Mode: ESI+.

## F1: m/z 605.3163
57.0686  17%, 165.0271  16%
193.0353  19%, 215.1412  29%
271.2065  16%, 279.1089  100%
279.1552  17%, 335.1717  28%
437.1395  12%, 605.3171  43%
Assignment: Best ion formula, uncertain: C33H51O6P2+. A better scan would help confirm this. Eluted at 330 s.

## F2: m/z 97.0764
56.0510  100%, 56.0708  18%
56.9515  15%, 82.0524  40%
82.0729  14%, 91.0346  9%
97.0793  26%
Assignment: Ion formula C5H9N2+; adduct and structure open. A better scan would help confirm this. Some main peaks are unassigned, so the spectrum may be mixed. Eluted at 312 s.

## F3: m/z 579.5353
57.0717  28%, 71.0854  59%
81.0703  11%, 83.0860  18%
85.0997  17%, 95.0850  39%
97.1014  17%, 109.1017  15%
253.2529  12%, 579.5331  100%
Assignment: C37H71O4+; most likely C37H72O5 as [M+H-H2O]+. No structure assigned. Eluted at 337 s.
Peaks: 71.0854: C5H11+; 81.0703: C6H9+; 83.0860: C6H11+; 95.0850: C7H11+; 97.1014: C7H13+; 109.1017: C8H13+; 253.2529: C17H33O+; 579.5331: C37H71O4+ precursor

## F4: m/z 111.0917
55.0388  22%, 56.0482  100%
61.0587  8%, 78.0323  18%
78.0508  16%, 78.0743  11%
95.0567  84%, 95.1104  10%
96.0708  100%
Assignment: Ion formula C6H11N2+; adduct and structure open. A better scan would help confirm this. Some main peaks are unassigned, so the spectrum may be mixed. Eluted at 293 s.

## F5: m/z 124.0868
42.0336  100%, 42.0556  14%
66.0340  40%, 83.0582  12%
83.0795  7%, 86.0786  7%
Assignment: C6H10N3+; most likely C6H9N3 as [M+H]+. No structure assigned. Eluted at 337 s.
Ranked candidates for C6H9N3 [M+H]+: 2,4,6-trimethyl-1,3,5-triazine, Cc1nc(C)nc(C)n1: 18%; something else: 82%
Peaks: 42.0336: C2H4N+; 66.0340: C4H4N+

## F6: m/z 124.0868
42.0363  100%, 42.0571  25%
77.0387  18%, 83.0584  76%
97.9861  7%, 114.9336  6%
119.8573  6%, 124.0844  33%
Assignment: Best ion formula, uncertain: C6H10N3+. Some main peaks are unassigned, so the spectrum may be mixed. Eluted at 296 s.

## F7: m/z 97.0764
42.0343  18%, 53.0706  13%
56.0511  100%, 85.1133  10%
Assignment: Best ion formula, uncertain: C5H9N2+. A better scan would help confirm this. Some main peaks are unassigned, so the spectrum may be mixed. Eluted at 355 s.

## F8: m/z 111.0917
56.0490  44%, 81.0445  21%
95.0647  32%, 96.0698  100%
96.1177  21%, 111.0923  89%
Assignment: Ion formula C6H11N2+; adduct and structure open. Eluted at 285 s.

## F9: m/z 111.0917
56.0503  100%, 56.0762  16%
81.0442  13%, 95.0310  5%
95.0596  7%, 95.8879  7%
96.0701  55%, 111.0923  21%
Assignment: Ion formula C6H11N2+; adduct and structure open. Class: Azoles. A better scan would help confirm this. Eluted at 335 s.
Peaks: 56.0503: C3H6N+; 81.0442: C4H5N2+; 95.0596: C5H7N2+; 111.0923: C6H11N2+ precursor

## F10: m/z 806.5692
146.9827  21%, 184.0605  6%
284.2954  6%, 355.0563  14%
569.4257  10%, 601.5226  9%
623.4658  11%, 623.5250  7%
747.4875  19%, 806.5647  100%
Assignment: A weak lead: PC O-36:4;O, C44H82NO8P, [M+Na]+. Eluted at 317 s.

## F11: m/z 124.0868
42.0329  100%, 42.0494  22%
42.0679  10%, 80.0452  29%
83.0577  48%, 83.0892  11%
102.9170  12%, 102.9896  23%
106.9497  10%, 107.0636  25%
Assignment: Ion formula C6H10N3+; adduct and structure open. A better scan would help confirm this. Some main peaks are unassigned, so the spectrum may be mixed. Eluted at 288 s.

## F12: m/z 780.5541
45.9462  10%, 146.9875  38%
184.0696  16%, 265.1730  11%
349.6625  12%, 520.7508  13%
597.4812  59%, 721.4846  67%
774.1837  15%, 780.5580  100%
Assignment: A weak lead: PC 36:5, C44H79NO8P, [M]+. Eluted at 312 s.
Peaks: 721.4846: C41H70O8P+; 780.5580: C44H79NO8P+ precursor

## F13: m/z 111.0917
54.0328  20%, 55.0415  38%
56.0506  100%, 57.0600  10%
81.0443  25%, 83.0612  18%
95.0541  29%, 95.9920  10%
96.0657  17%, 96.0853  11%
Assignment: Ion formula C6H11N2+; adduct and structure open. A better scan would help confirm this. Eluted at 326 s.
Peaks: 56.0506: C3H6N+; 81.0443: C4H5N2+; 83.0612: C4H7N2+

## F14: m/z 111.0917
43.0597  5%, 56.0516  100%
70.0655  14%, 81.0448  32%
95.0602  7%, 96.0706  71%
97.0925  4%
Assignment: Ion formula C6H11N2+; adduct and structure open. Some main peaks are unassigned, so the spectrum may be mixed. Eluted at 345 s.

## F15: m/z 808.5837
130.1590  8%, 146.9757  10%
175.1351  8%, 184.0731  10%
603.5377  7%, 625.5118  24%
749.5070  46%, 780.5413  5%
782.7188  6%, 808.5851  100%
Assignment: Likely the lipid PC 36:2 (C44H84NO8P, [M+Na]+). Eluted at 347 s.
Peaks: 130.1590: C8H20N+; 175.1351: C12H17N+•; 603.5377: C39H71O4+; 749.5070: C41H75NaO8P+; 808.5851: C44H84NNaO8P+ precursor

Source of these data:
Sample origin: Arabidopsis thaliana
Sample metadata: method: Q-TOF positive MS/MS; genotype: transgenic line 111 (introduced gene)
Data set: Metabolomics Workbench ST000320 - GNPS - Single treatment gene impact on Arabidopsis metabolites
MassIVE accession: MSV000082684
